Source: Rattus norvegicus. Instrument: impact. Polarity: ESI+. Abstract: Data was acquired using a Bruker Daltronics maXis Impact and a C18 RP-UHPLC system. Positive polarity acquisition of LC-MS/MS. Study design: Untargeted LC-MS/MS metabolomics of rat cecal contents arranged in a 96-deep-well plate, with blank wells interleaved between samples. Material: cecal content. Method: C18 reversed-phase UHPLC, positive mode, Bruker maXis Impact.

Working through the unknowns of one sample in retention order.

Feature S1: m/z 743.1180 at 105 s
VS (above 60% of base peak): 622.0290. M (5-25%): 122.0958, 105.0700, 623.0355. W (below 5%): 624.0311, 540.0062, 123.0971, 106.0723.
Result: Small ions: 122.0958 C8H12N+, 105.0700 C8H9+. No confident formula. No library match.

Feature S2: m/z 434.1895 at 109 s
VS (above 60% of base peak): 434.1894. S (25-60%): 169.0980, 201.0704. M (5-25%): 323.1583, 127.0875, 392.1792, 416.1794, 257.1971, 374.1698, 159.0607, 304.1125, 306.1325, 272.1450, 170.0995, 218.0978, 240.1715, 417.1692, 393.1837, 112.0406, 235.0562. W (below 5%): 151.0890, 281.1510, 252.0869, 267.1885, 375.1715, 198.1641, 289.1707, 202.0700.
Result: C17H32N5O4S2+; most likely C17H31N5O4S2 as [M+H]+. No structure assigned. Likely class: Carboxylic acids and derivatives. Confidence 0.84.
Fragment ions: 127.0875 C6H11N2O+; 169.0980 C8H13N2O2+; 235.0562 C8H15N2O2S2+; 240.1715 C12H22N3O2+; 252.0869 C13H18NS2+; 257.1971 C12H25N4O2+; 267.1885 C15H27N2S+; 281.1510 C14H21N2O4+; 323.1583 C12H27N4O2S2+; 392.1792 C15H30N5O3S2+ (C2H2O lost); 416.1794 C17H30N5O3S2+ (H2O lost); 434.1894 C17H32N5O4S2+ precursor

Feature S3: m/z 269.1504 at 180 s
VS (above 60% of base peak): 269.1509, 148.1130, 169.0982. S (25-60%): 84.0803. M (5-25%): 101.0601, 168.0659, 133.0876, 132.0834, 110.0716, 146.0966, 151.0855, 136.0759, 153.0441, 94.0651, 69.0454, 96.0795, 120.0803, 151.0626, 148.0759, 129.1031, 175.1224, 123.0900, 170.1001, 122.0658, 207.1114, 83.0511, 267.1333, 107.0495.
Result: Tentative composition C13H21N2O4+. A better scan would help confirm this. Confidence 0.65.
Fragment ions: 69.0454 C3H5N2+; 84.0803 C5H10N+; 94.0651 C6H8N+; 101.0601 C5H9O2+; 107.0495 C7H7O+; 120.0803 C8H10N+; 129.1031 C6H13N2O+; 136.0759 C8H10NO+; 146.0966 C10H12N+; 148.0759 C9H10NO+; 148.1130 C10H14N+; 168.0659 C8H10NO3+; 169.0982 C8H13N2O2+; 175.1224 C11H15N2+ (C2H6O4 lost); 269.1509 C13H21N2O4+ precursor
